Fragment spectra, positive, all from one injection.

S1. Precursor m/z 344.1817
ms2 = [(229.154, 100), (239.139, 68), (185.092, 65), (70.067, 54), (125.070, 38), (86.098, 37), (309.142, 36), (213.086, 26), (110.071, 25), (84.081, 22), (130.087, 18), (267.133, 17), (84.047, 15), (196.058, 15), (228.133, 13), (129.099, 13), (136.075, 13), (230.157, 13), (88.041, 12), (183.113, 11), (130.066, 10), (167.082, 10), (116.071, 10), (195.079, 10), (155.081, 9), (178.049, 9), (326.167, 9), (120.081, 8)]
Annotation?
Tentative composition C15H26N3O6+. Another ion of the same compound would help confirm this. (p = 0.79). Retention 181 s.
Fragment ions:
267.133: C13H19N2O4+ (loss of C2H7NO2)
239.139: C12H19N2O3+
229.154: C11H21N2O3+
185.092: C8H13N2O3+
183.113: C9H15N2O2+
167.082: C8H11N2O2+
155.081: C7H11N2O2+
130.087: C6H12NO2+
130.066: C9H8N+
125.070: C6H9N2O+
120.081: C8H10N+
116.071: C5H10NO2+
110.071: C5H8N3+
84.081: C5H10N+

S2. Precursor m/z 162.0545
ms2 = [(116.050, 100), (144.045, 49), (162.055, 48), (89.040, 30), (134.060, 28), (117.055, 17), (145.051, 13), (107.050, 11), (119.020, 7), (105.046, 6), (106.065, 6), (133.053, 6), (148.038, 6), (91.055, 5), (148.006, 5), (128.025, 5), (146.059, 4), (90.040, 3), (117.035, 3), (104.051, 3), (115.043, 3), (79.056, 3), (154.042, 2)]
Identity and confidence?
Likely formula C9H7NO2 ([M+H]+, ion C9H8NO2+). This scan alone may not settle the call. (p = 0.91). Retention 188 s.
Structure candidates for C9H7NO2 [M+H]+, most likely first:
2,4-Quinolinediol, Oc1cc(O)c2ccccc2n1, p=19%
2,8-Quinolinediol, O=c1ccc2cccc(O)c2[nH]1, p=5%
quinoline-2,6-diol, Oc1ccc2nc(O)ccc2c1, p=4%
7-hydroxy-1H-quinolin-2-one, O=c1ccc2ccc(O)cc2[nH]1, p=3%
something else, p=69%
Fragment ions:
162.055: precursor
144.045: C9H6NO+ (loss of H2O)
134.060: C8H8NO+ (loss of CO)
116.050: C8H6N+ (loss of CH2O2)
106.065: C7H8N+ (loss of C2O2)
91.055: C7H7+ (loss of C2HNO2)

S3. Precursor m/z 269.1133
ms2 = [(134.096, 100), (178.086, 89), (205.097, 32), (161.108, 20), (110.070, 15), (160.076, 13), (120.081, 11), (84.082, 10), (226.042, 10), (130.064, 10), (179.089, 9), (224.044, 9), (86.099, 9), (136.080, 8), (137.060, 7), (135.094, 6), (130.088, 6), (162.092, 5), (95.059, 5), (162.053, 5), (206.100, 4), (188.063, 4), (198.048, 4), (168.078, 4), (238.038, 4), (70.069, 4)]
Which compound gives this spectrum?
Likely formula C12H16N2O5 ([M+H]+, ion C12H17N2O5+). (p = 0.89). Retention 191 s.
Structure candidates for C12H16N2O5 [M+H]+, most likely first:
NC(CCCCn1c(C=O)ccc1C(=O)O)C(=O)O (in silico), p=19%
something else, p=81%
Fragment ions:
205.097: C11H13N2O2+ (loss of CH2O2 + H2O)
178.086: C10H12NO2+ (loss of C2H5NO3)
162.092: C10H12NO+
161.108: C10H13N2+
160.076: C10H10NO+
137.060: C8H9O2+
134.096: C9H12N+
120.081: C8H10N+
84.082: C5H10N+

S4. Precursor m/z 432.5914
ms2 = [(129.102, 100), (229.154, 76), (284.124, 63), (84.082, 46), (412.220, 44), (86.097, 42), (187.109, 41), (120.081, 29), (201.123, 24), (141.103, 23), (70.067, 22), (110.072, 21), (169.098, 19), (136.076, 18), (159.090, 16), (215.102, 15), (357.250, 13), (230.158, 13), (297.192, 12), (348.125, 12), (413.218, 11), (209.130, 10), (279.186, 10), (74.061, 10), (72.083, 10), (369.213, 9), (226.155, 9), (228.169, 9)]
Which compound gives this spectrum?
Small ions: 169.098 C8H13N2O2+, 141.103 C7H13N2O+, 136.076 C8H10NO+, 129.102 C6H13N2O+, 120.081 C8H10N+, 110.072 C5H8N3+. Possible markers: 136.076 (tyrosine immonium), 120.081 (phenylalanine immonium), 110.072 (histidine immonium). Retention 226 s.

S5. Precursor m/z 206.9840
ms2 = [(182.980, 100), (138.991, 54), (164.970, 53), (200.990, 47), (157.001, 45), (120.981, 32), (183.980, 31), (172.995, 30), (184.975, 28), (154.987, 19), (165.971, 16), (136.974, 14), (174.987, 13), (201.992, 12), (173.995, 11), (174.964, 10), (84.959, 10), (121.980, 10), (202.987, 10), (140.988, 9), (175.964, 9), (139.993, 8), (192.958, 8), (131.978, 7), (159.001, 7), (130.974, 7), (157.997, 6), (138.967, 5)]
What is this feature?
Reads as inorganic or metal-containing ion. (p = 0.65). Retention 14 s.

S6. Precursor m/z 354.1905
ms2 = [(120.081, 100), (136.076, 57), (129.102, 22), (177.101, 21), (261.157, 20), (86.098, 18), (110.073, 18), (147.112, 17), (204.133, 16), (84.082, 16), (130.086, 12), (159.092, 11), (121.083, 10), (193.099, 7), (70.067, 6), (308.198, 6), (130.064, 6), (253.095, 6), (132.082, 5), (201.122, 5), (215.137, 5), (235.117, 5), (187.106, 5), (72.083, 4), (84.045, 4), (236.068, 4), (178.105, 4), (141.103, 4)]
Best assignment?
Tentative formulas, best first: C18H28NO6+ (score 0.09, explains 40%). Small ions: 159.092 C10H11N2+, 136.076 C8H10NO+, 129.102 C6H13N2O+, 120.081 C8H10N+. Possible markers: 136.076 (tyrosine immonium), 120.081 (phenylalanine immonium). Retention 199 s.

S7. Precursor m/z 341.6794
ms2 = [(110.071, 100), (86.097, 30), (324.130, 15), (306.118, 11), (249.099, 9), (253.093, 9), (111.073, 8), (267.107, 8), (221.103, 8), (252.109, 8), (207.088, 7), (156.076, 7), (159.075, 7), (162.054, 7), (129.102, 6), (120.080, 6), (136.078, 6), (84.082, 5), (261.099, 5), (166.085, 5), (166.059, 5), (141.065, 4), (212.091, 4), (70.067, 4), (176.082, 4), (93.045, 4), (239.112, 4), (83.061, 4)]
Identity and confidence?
Small ions: 129.102 C6H13N2O+, 120.080 C8H10N+, 110.071 C5H8N3+. Possible markers: 110.071 (histidine immonium). Retention 187 s.

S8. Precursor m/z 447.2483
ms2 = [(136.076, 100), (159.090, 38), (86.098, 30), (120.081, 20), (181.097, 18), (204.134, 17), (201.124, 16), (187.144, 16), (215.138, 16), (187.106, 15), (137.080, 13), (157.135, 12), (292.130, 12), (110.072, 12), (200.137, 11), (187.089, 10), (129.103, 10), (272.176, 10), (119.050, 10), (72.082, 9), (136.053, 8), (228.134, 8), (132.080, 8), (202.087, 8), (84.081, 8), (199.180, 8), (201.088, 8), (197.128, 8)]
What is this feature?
Small ions: 136.076 C8H10NO+, 132.080 C9H10N+, 120.081 C8H10N+, 110.072 C5H8N3+, 84.081 C5H10N+. Possible markers: 136.076 (tyrosine immonium), 120.081 (phenylalanine immonium). Retention 221 s.

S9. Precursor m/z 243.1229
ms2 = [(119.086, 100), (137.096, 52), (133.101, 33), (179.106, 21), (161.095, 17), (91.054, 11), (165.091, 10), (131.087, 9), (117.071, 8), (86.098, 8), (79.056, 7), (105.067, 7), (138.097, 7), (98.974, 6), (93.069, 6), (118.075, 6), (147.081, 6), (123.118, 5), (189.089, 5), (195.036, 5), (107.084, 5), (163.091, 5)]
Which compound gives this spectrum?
Tentative composition C12H19O5+. This scan alone may not settle the call. (p = 0.57). Retention 217 s.
Fragment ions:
165.091: C10H13O2+ (loss of C2H6O3)
147.081: C10H11O+ (loss of C2H8O4)
137.096: C9H13O+
133.101: C10H13+
119.086: C9H11+
93.069: C7H9+
91.054: C7H7+

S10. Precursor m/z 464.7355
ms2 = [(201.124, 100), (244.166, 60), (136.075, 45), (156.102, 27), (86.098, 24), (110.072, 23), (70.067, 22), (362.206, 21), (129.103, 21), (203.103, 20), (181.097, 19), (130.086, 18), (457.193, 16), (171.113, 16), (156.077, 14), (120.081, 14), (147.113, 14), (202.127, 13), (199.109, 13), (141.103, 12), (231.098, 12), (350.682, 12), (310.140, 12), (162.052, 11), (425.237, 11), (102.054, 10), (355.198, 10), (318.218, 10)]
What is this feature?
Small ions: 171.113 C8H15N2O2+, 156.102 C8H14NO2+, 156.077 C6H10N3O2+, 147.113 C6H15N2O2+, 141.103 C7H13N2O+, 120.081 C8H10N+. Retention 189 s.

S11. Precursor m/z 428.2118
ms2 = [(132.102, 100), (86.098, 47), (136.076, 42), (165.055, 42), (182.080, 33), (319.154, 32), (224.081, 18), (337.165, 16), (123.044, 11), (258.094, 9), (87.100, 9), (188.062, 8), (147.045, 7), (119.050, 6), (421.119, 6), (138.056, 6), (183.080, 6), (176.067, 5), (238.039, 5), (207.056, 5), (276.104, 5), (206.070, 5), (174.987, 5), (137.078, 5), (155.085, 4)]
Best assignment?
Small ions: 136.076 C8H10NO+, 132.102 C6H14NO2+, 123.044 C7H7O2+. Possible markers: 136.076 (tyrosine immonium). Retention 36 s.

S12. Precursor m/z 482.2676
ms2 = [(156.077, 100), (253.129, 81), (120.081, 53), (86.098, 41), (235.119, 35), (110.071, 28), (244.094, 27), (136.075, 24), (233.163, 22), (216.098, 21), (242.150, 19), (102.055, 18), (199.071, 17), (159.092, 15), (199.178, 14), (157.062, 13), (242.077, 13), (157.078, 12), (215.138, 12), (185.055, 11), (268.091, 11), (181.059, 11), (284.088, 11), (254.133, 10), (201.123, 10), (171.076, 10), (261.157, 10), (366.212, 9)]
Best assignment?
Small ions: 171.076 C7H11N2O3+, 159.092 C10H11N2+, 156.077 C6H10N3O2+, 120.081 C8H10N+, 110.071 C5H8N3+, 102.055 C4H8NO2+. Possible markers: 120.081 (phenylalanine immonium), 110.071 (histidine immonium). Retention 227 s.

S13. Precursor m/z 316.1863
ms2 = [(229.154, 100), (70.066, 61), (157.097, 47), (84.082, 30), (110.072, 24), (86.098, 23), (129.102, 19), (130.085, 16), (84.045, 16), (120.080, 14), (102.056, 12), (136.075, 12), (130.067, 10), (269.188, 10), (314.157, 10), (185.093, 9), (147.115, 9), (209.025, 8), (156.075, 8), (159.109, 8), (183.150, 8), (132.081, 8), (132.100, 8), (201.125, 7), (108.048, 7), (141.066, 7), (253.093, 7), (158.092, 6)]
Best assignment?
Tentative composition C14H26N3O5+. The call may need more than this one scan. (p = 0.65). Retention 179 s.
Fragment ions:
229.154: C11H21N2O3+ (loss of C3H5NO2)
185.093: C8H13N2O3+
183.150: C10H19N2O+
158.092: C6H12N3O2+
157.097: C7H13N2O2+
141.066: C6H9N2O2+
136.075: C8H10NO+
132.081: C9H10N+
130.085: C6H12NO2+
129.102: C6H13N2O+
120.080: C8H10N+
110.072: C5H8N3+
84.045: C4H6NO+

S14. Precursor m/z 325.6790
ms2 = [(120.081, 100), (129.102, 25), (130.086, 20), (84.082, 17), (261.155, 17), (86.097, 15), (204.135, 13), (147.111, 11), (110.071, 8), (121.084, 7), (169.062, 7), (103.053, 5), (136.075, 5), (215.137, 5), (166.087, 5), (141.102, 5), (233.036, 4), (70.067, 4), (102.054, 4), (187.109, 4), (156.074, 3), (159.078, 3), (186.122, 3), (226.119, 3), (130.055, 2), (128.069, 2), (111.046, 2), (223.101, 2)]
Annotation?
Small ions: 120.081 C8H10N+, 110.071 C5H8N3+. Possible markers: 120.081 (phenylalanine immonium). Retention 184 s.

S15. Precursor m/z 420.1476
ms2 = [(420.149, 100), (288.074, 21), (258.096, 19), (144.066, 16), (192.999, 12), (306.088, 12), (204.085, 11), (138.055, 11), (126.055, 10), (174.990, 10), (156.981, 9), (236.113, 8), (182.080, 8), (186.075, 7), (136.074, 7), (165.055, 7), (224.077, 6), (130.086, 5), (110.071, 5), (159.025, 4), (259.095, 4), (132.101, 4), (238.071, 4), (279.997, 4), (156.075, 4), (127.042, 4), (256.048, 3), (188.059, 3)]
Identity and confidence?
Neutral losses: C6H10O5 to 258.096. Small ions: 144.066 C6H10NO3+, 138.055 C7H8NO2+, 130.086 C6H12NO2+, 126.055 C6H8NO2+, 110.071 C5H8N3+. Possible markers: 110.071 (histidine immonium). Retention 36 s.

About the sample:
Species: Mus musculus
Instrument: maXis
Study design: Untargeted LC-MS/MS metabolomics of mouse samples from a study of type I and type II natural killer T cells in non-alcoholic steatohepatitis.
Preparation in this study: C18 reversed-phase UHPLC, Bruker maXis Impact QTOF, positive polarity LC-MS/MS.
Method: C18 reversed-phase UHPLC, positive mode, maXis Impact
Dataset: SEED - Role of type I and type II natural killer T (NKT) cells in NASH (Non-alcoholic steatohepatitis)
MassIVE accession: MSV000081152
